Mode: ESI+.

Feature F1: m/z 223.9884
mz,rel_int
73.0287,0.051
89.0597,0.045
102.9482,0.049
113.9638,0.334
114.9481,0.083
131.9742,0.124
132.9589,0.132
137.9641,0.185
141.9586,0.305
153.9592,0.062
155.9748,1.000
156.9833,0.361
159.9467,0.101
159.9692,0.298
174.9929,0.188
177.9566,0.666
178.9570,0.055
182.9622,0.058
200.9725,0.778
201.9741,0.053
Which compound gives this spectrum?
Likely inorganic or metal-containing ion. Eluted at 332 s.

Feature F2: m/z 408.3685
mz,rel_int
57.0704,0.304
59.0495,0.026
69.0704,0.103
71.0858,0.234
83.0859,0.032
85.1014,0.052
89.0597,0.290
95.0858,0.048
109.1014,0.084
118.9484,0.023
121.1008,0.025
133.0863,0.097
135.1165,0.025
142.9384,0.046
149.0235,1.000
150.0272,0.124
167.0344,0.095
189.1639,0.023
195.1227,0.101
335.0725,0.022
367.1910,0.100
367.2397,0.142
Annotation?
C22H50NO5+; most likely C22H46O5 as [M+NH4]+. No structure assigned. Eluted at 316 s.

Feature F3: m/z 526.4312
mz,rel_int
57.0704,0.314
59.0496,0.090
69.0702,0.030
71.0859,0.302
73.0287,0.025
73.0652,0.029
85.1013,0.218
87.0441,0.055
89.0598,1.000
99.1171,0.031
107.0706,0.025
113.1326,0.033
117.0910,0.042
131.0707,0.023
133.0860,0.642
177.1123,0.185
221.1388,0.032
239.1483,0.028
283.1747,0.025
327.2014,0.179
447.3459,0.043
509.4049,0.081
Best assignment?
Tentatively CCCCCCCCCCCCCOCCOCCOCCOCCOCCOCCOCCO or a related isomer (C27H56O8, [M+NH4]+). Class: Organooxygen compounds. Eluted at 299 s.
Peaks: 57.0704 = C4H9+; 59.0496 = C3H7O+; 71.0859 = C5H11+; 85.1013 = C6H13+; 87.0441 = C4H7O2+; 117.0910 = C6H13O2+; 327.2014 = C14H31O8+ (C13H29N lost); 509.4049 = C27H57O8+ (NH3 lost)
Structure candidates for C27H56O8 [M+NH4]+, most likely first: CCCCCCCCCCCCCOCCOCCOCCOCCOCCOCCOCCO 0.69; CC(C)CCCCCCCCCCOCCOCCOCCOCCOCCOCCOCCO 0.04; other 0.27

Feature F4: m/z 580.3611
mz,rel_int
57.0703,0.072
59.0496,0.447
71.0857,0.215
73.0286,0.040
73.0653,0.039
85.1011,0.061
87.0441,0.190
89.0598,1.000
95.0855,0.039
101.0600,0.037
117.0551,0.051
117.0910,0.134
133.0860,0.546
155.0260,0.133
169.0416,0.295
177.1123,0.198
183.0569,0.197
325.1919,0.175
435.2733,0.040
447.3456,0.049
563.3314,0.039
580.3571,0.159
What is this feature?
C29H55ClNO8+; most likely C29H51ClO8 as [M+NH4]+. No structure assigned. A better scan would help confirm this. Eluted at 305 s.
Peaks: 57.0703 = C4H9+; 59.0496 = C3H7O+; 71.0857 = C5H11+; 85.1011 = C6H13+; 87.0441 = C4H7O2+; 117.0551 = C5H9O3+; 117.0910 = C6H13O2+; 155.0260 = C8H8ClO+; 169.0416 = C9H10ClO+; 183.0569 = C10H12ClO+; 447.3456 = C28H47O4+ (CH8ClNO4 lost); 580.3571 = C29H55ClNO8+ precursor
Structure candidates for C29H51ClO8 [M+NH4]+, most likely first: CCCCCCCCCc1ccc(OCCOCCOCCOCCOCCOCCOCCO)c(Cl)c1 (in silico) 0.10; other 0.90

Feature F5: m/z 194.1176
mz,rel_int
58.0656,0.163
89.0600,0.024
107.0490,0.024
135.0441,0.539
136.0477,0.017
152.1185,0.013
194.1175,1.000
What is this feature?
C11H16NO2+; most likely C11H16NO2 as [M]+. No structure assigned. Eluted at 325 s.
Peaks: 58.0656 = C3H8N+ (C8H8O2 lost); 107.0490 = C7H7O+ (C4H9NO lost); 135.0441 = C8H7O2+ (C3H9N lost); 194.1175 = C11H16NO2+ precursor
Structure candidates for C11H16NO2 [M]+, most likely first: (4-carboxyphenyl)methyl-trimethylazanium, C[N+](C)(C)Cc1ccc(C(=O)O)cc1 0.57; (3-carboxyphenyl)methyl-trimethylazanium, C[N+](C)(C)Cc1cccc(C(=O)O)c1 0.06; other 0.37

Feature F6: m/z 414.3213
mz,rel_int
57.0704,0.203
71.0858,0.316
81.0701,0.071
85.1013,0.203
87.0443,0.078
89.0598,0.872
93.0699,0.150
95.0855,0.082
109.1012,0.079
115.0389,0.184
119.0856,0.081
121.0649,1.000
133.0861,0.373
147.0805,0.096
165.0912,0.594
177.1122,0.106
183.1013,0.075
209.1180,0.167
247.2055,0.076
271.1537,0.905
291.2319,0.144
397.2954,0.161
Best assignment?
Tentatively nonoxynol 4, CCCCCCCCCc1ccc(OCCOCCOCCOCCO)cc1 or a related isomer (C23H40O5, [M+NH4]+). Eluted at 294 s.
Peaks: 57.0704 = C4H9+; 71.0858 = C5H11+; 81.0701 = C6H9+; 85.1013 = C6H13+; 87.0443 = C4H7O2+; 93.0699 = C7H9+; 95.0855 = C7H11+; 109.1012 = C8H13+; 115.0389 = C5H7O3+; 119.0856 = C9H11+; 121.0649 = C8H9O+; 147.0805 = C10H11O+; 165.0912 = C10H13O2+; 183.1013 = C10H15O3+; 209.1180 = C12H17O3+; 271.1537 = C14H23O5+ (C9H21N lost); 397.2954 = C23H41O5+ (NH3 lost)
Structure candidates for C23H40O5 [M+NH4]+, most likely first: CCCCCCC(C)(C)c1ccc(OCCOCCOCCOCCO)cc1 0.30; nonoxynol 4, CCCCCCCCCc1ccc(OCCOCCOCCOCCO)cc1 0.19; other 0.51

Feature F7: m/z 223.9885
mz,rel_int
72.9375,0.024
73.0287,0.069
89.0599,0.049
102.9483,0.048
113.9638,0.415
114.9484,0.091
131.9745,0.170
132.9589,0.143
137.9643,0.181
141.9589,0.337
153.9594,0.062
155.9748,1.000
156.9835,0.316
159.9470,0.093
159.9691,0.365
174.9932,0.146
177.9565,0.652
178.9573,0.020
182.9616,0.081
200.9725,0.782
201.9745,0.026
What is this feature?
Likely inorganic or metal-containing ion. Eluted at 316 s.

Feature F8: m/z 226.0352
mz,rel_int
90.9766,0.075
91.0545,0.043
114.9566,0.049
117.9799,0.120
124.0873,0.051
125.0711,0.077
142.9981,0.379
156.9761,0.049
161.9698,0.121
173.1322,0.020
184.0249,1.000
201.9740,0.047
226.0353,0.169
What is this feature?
Likely inorganic or metal-containing ion. A better scan would help confirm this. Eluted at 338 s.

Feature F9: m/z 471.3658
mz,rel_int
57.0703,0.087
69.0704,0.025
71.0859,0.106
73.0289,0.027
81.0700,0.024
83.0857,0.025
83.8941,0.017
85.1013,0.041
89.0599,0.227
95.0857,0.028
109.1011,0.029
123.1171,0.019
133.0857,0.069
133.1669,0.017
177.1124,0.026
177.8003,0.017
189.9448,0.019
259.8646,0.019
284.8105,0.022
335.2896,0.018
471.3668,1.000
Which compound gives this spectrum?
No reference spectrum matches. Tentative formulas, best first: C27H51O6+ (75% of fragment height). By mass alone: 123.1171 C9H15+, 109.1011 C8H13+, 95.0857 C7H11+, 89.0599 C4H9O2+, 85.1013 C6H13+, 83.0857 C6H11+, 81.0700 C6H9+, 73.0289 C3H5O2+, 71.0859 C5H11+, 69.0704 C5H9+, 57.0703 C4H9+. Often a marker: 89.0599 (polyethylene glycol unit); isomers are possible. Eluted at 341 s.

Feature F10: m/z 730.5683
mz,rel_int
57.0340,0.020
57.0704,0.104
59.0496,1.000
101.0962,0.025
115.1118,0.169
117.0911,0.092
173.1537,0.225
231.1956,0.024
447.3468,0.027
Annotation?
C37H80NO12+; most likely C37H76O12 as [M+NH4]+. No structure assigned. Class: Organooxygen compounds. Eluted at 315 s.
Peaks: 57.0704 = C4H9+; 59.0496 = C3H7O+; 115.1118 = C7H15O+; 117.0911 = C6H13O2+; 173.1537 = C10H21O2+
Structure candidates for C37H76O12 [M+NH4]+, most likely first: CCCCOCC(C)OCC(C)OCC(C)OCC(C)OCC(C)OCC(C)OCC(C)OCC(C)OCC(C)OCC(C)OCC(C)O 0.20; CCCCOC(C)COC(C)COC(C)COC(C)COC(C)COC(C)COC(C)COC(C)COC(C)COC(C)COC(C)CO 0.11; other 0.69

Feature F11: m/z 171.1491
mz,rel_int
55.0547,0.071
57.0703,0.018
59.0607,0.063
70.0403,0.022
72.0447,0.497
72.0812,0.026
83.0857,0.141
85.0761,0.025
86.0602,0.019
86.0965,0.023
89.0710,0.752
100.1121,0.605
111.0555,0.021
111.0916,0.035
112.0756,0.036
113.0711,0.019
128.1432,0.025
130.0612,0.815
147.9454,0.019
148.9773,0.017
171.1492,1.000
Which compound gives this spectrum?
C9H19N2O+; most likely C9H18N2O as [M+H]+. No structure assigned. Eluted at 335 s.
Peaks: 55.0547 = C4H7+ (C5H12N2O lost); 59.0607 = C2H7N2+ (C7H12O lost); 72.0447 = C3H6NO+ (C6H13N lost); 83.0857 = C6H11+ (C3H8N2O lost); 89.0710 = C3H9N2O+ (C6H10 lost); 100.1121 = C6H14N+ (C3H5NO lost); 111.0916 = C6H11N2+ (C3H8O lost); 112.0756 = C6H10NO+ (C3H9N lost); 171.1492 = C9H19N2O+ precursor

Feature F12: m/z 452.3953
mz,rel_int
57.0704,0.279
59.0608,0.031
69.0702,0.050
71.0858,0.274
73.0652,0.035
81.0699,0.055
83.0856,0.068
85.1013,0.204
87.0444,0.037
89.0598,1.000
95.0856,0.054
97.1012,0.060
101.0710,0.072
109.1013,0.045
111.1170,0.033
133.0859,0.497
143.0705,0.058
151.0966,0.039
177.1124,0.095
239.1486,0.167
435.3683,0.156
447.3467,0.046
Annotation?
Tentatively CCCCCCCCCCCCCCOCCOCCOCCOCCOCCO or a related isomer (C24H50O6, [M+NH4]+). Class: Organooxygen compounds. Eluted at 317 s.
Peaks: 57.0704 = C4H9+; 69.0702 = C5H9+; 71.0858 = C5H11+; 81.0699 = C6H9+; 83.0856 = C6H11+; 85.1013 = C6H13+; 95.0856 = C7H11+; 97.1012 = C7H13+; 109.1013 = C8H13+; 143.0705 = C7H11O3+; 239.1486 = C10H23O6+; 435.3683 = C24H51O6+ (NH3 lost)
Structure candidates for C24H50O6 [M+NH4]+, most likely first: CCCCCCCCCCCCCCOCCOCCOCCOCCOCCO 0.54; other 0.46

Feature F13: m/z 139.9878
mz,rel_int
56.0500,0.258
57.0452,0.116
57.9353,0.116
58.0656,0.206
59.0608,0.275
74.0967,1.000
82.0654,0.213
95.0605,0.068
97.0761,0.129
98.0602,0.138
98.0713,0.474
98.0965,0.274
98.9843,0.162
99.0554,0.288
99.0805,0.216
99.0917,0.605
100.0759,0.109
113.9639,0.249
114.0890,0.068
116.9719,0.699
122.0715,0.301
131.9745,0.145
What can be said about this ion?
Likely inorganic or metal-containing ion. A better scan would help confirm this. Eluted at 334 s.

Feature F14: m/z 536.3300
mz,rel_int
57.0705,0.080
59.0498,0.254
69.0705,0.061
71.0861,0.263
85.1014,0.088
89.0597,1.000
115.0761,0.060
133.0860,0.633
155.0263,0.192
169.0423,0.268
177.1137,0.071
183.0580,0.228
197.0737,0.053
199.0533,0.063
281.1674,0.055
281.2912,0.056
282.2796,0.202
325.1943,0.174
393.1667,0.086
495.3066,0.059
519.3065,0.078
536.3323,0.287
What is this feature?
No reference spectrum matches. Formula: undetermined. By mass alone: 133.0860 C6H13O3+, 115.0761 C6H11O2+, 89.0597 C4H9O2+, 85.1014 C6H13+, 71.0861 C5H11+, 69.0705 C5H9+, 59.0498 C3H7O+, 57.0705 C4H9+. Often a marker: 133.0860 (polyethylene glycol unit), 89.0597 (polyethylene glycol unit); isomers are possible. Eluted at 306 s.

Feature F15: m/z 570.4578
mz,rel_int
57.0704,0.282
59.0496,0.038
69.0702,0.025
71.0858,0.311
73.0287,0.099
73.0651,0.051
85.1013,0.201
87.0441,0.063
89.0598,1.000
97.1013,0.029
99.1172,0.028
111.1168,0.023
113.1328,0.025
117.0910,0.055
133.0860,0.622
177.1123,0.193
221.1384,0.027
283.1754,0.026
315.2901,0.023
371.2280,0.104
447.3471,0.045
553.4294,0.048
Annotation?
Tentatively CCCCCCCCCCCCCOCCOCCOCCOCCOCCOCCOCCOCCO or a related isomer (C29H60O9, [M+NH4]+). Class: Organooxygen compounds. Eluted at 298 s.
Peaks: 57.0704 = C4H9+; 71.0858 = C5H11+; 73.0287 = C3H5O2+; 73.0651 = C4H9O+; 85.1013 = C6H13+; 87.0441 = C4H7O2+; 89.0598 = C4H9O2+; 117.0910 = C6H13O2+; 133.0860 = C6H13O3+; 177.1123 = C8H17O4+; 371.2280 = C16H35O9+ (C13H29N lost); 553.4294 = C29H61O9+ (NH3 lost)
Structure candidates for C29H60O9 [M+NH4]+, most likely first: CCCCCCCCCCCCCOCCOCCOCCOCCOCCOCCOCCOCCO 0.41; CC(C)CCCCCCCCCCOCCOCCOCCOCCOCCOCCOCCOCCO 0.10; other 0.49

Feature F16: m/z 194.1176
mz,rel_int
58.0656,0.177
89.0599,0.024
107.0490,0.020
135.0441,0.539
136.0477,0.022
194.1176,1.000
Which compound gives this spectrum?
C11H16NO2+; most likely C11H16NO2 as [M]+. No structure assigned. Eluted at 303 s.
Peaks: 58.0656 = C3H8N+ (C8H8O2 lost); 135.0441 = C8H7O2+ (C3H9N lost); 194.1176 = C11H16NO2+ precursor
Structure candidates for C11H16NO2 [M]+, most likely first: (4-carboxyphenyl)methyl-trimethylazanium, C[N+](C)(C)Cc1ccc(C(=O)O)cc1 0.57; (3-carboxyphenyl)methyl-trimethylazanium, C[N+](C)(C)Cc1cccc(C(=O)O)c1 0.06; other 0.37

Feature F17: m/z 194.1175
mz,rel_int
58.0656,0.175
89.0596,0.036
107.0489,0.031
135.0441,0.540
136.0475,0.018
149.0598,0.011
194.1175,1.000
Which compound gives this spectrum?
C11H16NO2+; most likely C11H16NO2 as [M]+. No structure assigned. Eluted at 292 s.
Peaks: 58.0656 = C3H8N+ (C8H8O2 lost); 107.0489 = C7H7O+ (C4H9NO lost); 135.0441 = C8H7O2+ (C3H9N lost); 194.1175 = C11H16NO2+ precursor
Structure candidates for C11H16NO2 [M]+, most likely first: (4-carboxyphenyl)methyl-trimethylazanium, C[N+](C)(C)Cc1ccc(C(=O)O)cc1 0.57; (3-carboxyphenyl)methyl-trimethylazanium, C[N+](C)(C)Cc1cccc(C(=O)O)c1 0.06; other 0.37

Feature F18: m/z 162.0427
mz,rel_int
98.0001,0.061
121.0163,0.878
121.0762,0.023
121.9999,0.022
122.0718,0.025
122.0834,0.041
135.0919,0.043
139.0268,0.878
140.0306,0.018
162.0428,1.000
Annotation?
Probably not a sample metabolite as such: calcium adduct ion, CaC2H10N4O2+. Eluted at 344 s.

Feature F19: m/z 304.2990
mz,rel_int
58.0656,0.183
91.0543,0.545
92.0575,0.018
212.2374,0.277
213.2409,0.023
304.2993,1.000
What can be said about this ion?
Likely Benzododecinium, CCCCCCCCCCCC[N+](C)(C)Cc1ccccc1 or a close isomer (C21H38N, [M]+). Class: Benzene and substituted derivatives. Eluted at 262 s.
Peaks: 58.0656 = C3H8N+; 91.0543 = C7H7+; 212.2374 = C14H30N+ (C7H8 lost); 304.2993 = C21H38N+ precursor
Structure candidates for C21H38N [M]+, most likely first: Benzododecinium, CCCCCCCCCCCC[N+](C)(C)Cc1ccccc1 0.70; other 0.30

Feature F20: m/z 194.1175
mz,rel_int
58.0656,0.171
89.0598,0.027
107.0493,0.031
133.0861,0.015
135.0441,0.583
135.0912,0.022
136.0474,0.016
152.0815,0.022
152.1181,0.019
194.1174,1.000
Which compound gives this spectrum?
C11H16NO2+; most likely C11H16NO2 as [M]+. No structure assigned. Eluted at 336 s.
Peaks: 58.0656 = C3H8N+ (C8H8O2 lost); 107.0493 = C7H7O+ (C4H9NO lost); 135.0441 = C8H7O2+ (C3H9N lost); 194.1174 = C11H16NO2+ precursor
Structure candidates for C11H16NO2 [M]+, most likely first: (4-carboxyphenyl)methyl-trimethylazanium, C[N+](C)(C)Cc1ccc(C(=O)O)cc1 0.57; (3-carboxyphenyl)methyl-trimethylazanium, C[N+](C)(C)Cc1cccc(C(=O)O)c1 0.06; other 0.37

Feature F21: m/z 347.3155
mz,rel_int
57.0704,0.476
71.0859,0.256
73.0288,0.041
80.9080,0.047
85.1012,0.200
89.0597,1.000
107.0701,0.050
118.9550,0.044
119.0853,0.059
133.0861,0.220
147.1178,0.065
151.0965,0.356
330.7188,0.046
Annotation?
Likely 2-[2-(2-tetradecoxyethoxy)ethoxy]ethanol, CCCCCCCCCCCCCCOCCOCCOCCO or a close isomer (C20H42O4, [M+H]+). Class: Organooxygen compounds. Eluted at 329 s.
Peaks: 57.0704 = C4H9+; 71.0859 = C5H11+; 73.0288 = C3H5O2+; 85.1012 = C6H13+; 107.0701 = C4H11O3+; 119.0853 = C9H11+; 147.1178 = C11H15+; 151.0965 = C6H15O4+ (C14H28 lost)
Structure candidates for C20H42O4 [M+H]+, most likely first: 2-[2-(2-tetradecoxyethoxy)ethoxy]ethanol, CCCCCCCCCCCCCCOCCOCCOCCO 0.71; other 0.29

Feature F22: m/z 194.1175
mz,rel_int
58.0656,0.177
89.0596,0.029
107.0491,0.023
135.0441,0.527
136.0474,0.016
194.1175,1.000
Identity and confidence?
C11H16NO2+; most likely C11H16NO2 as [M]+. No structure assigned. Eluted at 314 s.
Peaks: 58.0656 = C3H8N+ (C8H8O2 lost); 107.0491 = C7H7O+ (C4H9NO lost); 135.0441 = C8H7O2+ (C3H9N lost); 194.1175 = C11H16NO2+ precursor
Structure candidates for C11H16NO2 [M]+, most likely first: (4-carboxyphenyl)methyl-trimethylazanium, C[N+](C)(C)Cc1ccc(C(=O)O)cc1 0.57; (3-carboxyphenyl)methyl-trimethylazanium, C[N+](C)(C)Cc1cccc(C(=O)O)c1 0.06; other 0.37

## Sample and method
Source given for the study: environmental samples
MS platform: Q Exactive
Preparation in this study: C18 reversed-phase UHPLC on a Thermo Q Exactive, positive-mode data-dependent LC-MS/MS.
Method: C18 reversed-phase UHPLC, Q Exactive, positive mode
Dataset: EMP 500 Metabolomics
